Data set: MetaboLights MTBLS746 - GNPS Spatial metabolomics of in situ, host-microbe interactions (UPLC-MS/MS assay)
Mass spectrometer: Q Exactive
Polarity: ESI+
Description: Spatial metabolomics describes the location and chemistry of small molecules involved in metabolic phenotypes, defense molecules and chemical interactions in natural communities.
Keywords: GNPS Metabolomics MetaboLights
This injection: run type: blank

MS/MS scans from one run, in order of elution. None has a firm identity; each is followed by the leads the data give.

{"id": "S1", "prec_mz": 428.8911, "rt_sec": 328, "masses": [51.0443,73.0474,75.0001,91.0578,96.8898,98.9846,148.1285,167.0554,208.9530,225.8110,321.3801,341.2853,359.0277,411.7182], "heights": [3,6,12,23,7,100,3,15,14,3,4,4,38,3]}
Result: Ion formula C9H16Cl6O4P+; adduct and structure open.

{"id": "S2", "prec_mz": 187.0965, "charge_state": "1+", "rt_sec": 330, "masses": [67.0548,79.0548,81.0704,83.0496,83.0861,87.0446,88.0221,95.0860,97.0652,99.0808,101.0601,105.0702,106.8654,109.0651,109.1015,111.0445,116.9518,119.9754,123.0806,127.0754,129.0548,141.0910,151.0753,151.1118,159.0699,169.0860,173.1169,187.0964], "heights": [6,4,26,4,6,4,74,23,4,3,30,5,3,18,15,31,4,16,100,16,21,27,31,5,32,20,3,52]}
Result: C9H15O4+; most likely C9H14O4 as [M+H]+. No structure assigned.
Assigned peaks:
  187.0964 = C9H15O4+ precursor
  169.0860 = C9H13O3+ (loss of H2O)
  151.0753 = C9H11O2+ (loss of 2 H2O)
  141.0910 = C8H13O2+ (loss of CH2O2)
  129.0548 = C6H9O3+ (loss of C3H6O)
  127.0754 = C7H11O2+ (loss of C2H4O2)
  123.0806 = C8H11O+ (loss of CH2O2 + H2O)
  111.0445 = C6H7O2+ (loss of C3H8O2)
  109.1015 = C8H13+ (loss of CH2O4)
  109.0651 = C7H9O+ (loss of C2H6O3)
  105.0702 = C8H9+ (loss of CH6O4)
  101.0601 = C5H9O2+ (loss of C4H6O2)
  95.0860 = C7H11+ (loss of C2H4O4)
  87.0446 = C4H7O2+ (loss of C5H8O2)
  83.0861 = C6H11+ (loss of C3H4O4)
  81.0704 = C6H9+ (loss of C3H6O4)
  67.0548 = C5H7+ (loss of C4H8O4)

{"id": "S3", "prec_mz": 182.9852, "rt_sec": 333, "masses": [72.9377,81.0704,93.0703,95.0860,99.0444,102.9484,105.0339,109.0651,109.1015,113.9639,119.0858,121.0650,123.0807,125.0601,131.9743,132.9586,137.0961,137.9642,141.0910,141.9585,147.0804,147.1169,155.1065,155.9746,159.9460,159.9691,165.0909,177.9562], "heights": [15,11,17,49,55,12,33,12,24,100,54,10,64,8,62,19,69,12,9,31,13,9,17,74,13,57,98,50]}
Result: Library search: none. No formula scored well. Precursor loses HCN to 155.9746, CH3NO to 137.9642.

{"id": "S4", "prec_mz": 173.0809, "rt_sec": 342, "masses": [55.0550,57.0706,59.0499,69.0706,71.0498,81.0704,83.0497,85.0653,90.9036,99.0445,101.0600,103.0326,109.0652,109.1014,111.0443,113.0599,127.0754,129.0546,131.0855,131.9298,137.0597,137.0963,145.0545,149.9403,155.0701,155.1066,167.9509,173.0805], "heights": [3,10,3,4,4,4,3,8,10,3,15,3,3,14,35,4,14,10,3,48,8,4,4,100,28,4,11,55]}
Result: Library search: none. No formula scored well. Precursor loses H2O to 155.0701, CH2O2 to 127.0754. Fragments with one fitting formula: 127.0754 C7H11O2+, 111.0443 C6H7O2+, 101.0600 C5H9O2+, 85.0653 C5H9O+, 57.0706 C4H9+.

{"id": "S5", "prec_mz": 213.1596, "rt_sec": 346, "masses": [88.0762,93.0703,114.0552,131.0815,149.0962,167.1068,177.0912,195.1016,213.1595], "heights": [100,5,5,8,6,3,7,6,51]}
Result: [M+H]+ of C11H20N2O2; a weak lead is N-cyclohexylmorpholine-4-carboxamide, O=C(NC1CCCCC1)N1CCOCC1 or something close to it.
Assigned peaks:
  213.1595 = C11H21N2O2+ precursor
  149.0962 = C10H13O+ (loss of CH8N2O)
  131.0815 = C5H11N2O2+ (loss of C6H10)
  114.0552 = C5H8NO2+ (loss of C6H13N)
  93.0703 = C7H9+ (loss of C4H12N2O2)
  88.0762 = C4H10NO+ (loss of C7H11NO)
Ranked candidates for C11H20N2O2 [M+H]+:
  N-cyclohexylmorpholine-4-carboxamide, O=C(NC1CCCCC1)N1CCOCC1 0.30
  not listed 0.70

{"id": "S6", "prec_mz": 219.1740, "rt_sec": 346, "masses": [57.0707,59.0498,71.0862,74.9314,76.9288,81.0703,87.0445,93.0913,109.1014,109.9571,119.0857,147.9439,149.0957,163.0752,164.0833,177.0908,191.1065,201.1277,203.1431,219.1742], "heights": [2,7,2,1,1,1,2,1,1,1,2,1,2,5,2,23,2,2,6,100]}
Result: Ion formula probably C15H23O+.

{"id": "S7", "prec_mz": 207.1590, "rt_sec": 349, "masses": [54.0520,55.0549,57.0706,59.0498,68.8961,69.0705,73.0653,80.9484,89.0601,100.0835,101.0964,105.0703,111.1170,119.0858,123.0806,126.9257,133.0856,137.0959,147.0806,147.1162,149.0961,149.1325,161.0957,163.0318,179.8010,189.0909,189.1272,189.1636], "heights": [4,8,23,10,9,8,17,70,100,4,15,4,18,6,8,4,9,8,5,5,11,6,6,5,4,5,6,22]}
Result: [M+H]+ of C10H22O4; probably Triethylene glycol monobutyl ether, CCCCOCCOCCOCCO or a near isomer. Class: Organooxygen compounds.
Assigned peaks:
  137.0959 = C9H13O+ (loss of CH10O3)
  133.0856 = C6H13O3+ (loss of C4H10O)
  123.0806 = C8H11O+ (loss of C2H12O3)
  119.0858 = C9H11+ (loss of CH12O4)
  111.1170 = C8H15+ (loss of C2H8O4)
  105.0703 = C8H9+ (loss of C2H14O4)
  101.0964 = C6H13O+ (loss of C4H10O3)
  89.0601 = C4H9O2+ (loss of C6H14O2)
  73.0653 = C4H9O+ (loss of C6H14O3)
  69.0705 = C5H9+ (loss of C5H14O4)
  59.0498 = C3H7O+ (loss of C7H16O3)
  57.0706 = C4H9+ (loss of C6H14O4)
  55.0549 = C4H7+ (loss of C6H16O4)
Ranked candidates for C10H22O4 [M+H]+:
  Triethylene glycol monobutyl ether, CCCCOCCOCCOCCO 0.17
  not listed 0.83

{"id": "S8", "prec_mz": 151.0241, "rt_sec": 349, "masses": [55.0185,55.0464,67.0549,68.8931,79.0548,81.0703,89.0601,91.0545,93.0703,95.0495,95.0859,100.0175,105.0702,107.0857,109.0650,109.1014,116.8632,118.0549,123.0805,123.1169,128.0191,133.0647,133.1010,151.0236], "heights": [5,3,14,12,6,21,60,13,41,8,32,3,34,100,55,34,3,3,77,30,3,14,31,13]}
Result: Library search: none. No formula scored well.

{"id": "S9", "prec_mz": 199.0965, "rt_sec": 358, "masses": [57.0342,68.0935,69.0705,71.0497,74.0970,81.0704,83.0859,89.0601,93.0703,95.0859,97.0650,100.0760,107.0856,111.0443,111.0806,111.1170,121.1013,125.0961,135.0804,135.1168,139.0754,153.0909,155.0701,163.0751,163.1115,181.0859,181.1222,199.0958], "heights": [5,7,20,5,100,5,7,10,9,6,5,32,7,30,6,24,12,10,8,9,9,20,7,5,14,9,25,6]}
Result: C10H15O4+; most likely C10H14O4 as [M+H]+. No structure assigned.

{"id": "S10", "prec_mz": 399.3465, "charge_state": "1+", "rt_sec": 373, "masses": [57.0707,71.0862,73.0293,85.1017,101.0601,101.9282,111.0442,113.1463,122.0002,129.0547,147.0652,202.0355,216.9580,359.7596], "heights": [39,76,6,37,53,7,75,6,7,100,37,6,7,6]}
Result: C24H47O4+; most likely C24H46O4 as [M+H]+. No structure assigned.
Assigned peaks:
  147.0652 = C6H11O4+
  129.0547 = C6H9O3+
  111.0442 = C6H7O2+
  101.0601 = C5H9O2+
  85.1017 = C6H13+
  73.0293 = C3H5O2+
  71.0862 = C5H11+
  57.0707 = C4H9+
Ranked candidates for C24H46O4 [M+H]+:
  bis(7-methyloctyl) hexanedioate, CC(C)CCCCCCOC(=O)CCCCC(=O)OCCCCCCC(C)C 0.16
  dinonyl hexanedioate, CCCCCCCCCOC(=O)CCCCC(=O)OCCCCCCCCC 0.03
  not listed 0.81

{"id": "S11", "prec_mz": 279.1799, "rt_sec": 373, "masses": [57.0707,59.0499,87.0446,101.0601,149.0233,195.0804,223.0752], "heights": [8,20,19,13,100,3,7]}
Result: C13H27O6+; most likely C13H26O6 as [M+H]+. No structure assigned.

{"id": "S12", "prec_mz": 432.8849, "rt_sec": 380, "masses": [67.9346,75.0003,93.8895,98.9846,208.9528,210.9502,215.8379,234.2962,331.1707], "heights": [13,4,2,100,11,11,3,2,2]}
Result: Reads as inorganic or metal-containing ion.

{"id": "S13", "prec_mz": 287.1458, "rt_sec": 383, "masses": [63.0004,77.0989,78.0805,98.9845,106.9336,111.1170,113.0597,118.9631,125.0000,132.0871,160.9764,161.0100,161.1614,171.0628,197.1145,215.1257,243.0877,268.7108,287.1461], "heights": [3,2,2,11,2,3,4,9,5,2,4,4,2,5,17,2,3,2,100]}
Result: Ion formula probably C12H24NaO6+. This ion alone may not settle the call.
Assigned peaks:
  287.1461 = C12H24NaO6+ precursor
  215.1257 = C9H20NaO4+ (loss of C3H4O2)
  197.1145 = C9H18NaO3+ (loss of C3H6O3)
  171.0628 = C6H12NaO4+ (loss of C6H12O2)
  113.0597 = C6H9O2+ (loss of C6H15NaO4)
  111.1170 = C8H15+ (loss of C4H9NaO6)

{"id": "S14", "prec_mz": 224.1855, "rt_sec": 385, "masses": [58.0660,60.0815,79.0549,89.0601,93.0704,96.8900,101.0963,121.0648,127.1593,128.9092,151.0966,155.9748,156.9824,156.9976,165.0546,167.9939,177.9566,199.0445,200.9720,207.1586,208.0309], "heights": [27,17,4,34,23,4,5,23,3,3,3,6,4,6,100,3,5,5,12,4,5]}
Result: Ion formula C10H26NO4+; adduct and structure open.

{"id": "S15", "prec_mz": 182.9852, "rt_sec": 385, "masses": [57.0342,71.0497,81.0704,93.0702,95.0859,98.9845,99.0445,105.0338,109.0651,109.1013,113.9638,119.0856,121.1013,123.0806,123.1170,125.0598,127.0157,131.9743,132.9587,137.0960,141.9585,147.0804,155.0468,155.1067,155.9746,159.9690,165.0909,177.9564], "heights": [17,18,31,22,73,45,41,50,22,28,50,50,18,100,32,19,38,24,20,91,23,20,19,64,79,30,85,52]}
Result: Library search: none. No formula scored well. Precursor loses HCN to 155.9746.

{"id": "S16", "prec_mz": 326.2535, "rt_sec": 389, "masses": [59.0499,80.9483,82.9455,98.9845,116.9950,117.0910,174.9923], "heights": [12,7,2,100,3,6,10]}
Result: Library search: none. No formula scored well. Fragments with one fitting formula: 117.0910 C6H13O2+, 59.0499 C3H7O+.

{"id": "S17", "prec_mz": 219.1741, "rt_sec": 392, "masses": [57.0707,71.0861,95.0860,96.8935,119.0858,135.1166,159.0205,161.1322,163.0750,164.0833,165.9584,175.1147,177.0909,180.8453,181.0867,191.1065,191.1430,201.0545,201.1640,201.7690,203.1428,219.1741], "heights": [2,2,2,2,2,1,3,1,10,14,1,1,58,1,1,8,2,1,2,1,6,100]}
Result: Ion formula C15H23O+; adduct and structure open.

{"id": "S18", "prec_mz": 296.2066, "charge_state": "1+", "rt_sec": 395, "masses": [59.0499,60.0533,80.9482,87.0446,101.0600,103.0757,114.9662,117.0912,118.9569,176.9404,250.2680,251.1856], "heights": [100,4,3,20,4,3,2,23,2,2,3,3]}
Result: C13H30NO6+; most likely C13H26O6 as [M+NH4]+. No structure assigned.
Assigned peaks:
  117.0912 = C6H13O2+ (loss of C7H17NO4)
  101.0600 = C5H9O2+ (loss of C8H21NO4)
  87.0446 = C4H7O2+
  59.0499 = C3H7O+
Ranked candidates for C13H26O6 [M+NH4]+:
  CC(COC(C)COC(C)COC(C)CO)OC=O (in silico) 0.07
  O=COCCCOCCCOCCCOCCCO (in silico) 0.05
  CC(O)COC(C)COC(C)COC(C)COC=O (in silico) 0.05
  not listed 0.83

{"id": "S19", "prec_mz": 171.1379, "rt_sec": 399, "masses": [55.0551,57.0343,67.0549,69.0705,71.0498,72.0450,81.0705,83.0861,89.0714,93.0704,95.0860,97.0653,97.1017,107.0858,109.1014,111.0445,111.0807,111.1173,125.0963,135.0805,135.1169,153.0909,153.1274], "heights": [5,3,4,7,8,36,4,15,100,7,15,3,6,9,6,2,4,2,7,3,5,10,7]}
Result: C10H19O2+; most likely C10H18O2 as [M+H]+. No structure assigned.
